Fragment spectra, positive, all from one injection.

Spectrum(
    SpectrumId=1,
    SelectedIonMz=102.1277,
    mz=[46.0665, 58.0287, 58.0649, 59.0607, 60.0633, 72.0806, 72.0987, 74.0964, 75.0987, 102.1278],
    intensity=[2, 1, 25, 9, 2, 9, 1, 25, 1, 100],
    annotation=["", "", "C3H8N+", "", "", "C4H10N+", "", "C4H12N+", "", "precursor"]
)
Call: Likely formula C6H15N ([M+H]+, ion C6H16N+). Class: Organonitrogen compounds. (p = 0.90). It comes off at 2253 s.
Ranked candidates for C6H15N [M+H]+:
0.55 Triethylamine, CCN(CC)CC
0.45 none of these

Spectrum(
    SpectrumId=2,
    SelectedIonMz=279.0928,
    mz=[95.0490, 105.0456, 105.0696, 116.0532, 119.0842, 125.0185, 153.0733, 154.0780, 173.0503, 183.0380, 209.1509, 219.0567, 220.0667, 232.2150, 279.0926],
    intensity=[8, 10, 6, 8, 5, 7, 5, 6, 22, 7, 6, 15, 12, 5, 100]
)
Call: Composition C18H16OP+; not identified further. It comes off at 2250 s.

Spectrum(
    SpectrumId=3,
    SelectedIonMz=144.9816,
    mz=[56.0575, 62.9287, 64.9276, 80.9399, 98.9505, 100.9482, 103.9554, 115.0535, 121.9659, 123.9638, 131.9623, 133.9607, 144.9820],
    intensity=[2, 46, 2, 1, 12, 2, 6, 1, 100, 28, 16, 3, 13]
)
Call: Likely inorganic or metal-containing ion. (p = 0.80). It comes off at 2249 s.

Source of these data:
Species: Stereospermum acuminatissimum
Study design: Dereplication of iridoid-type compounds in an extract of Stereospermum acuminatissimum using GNPS molecular networking.
Study: extraction of irridoids from stereospermum genus.
MassIVE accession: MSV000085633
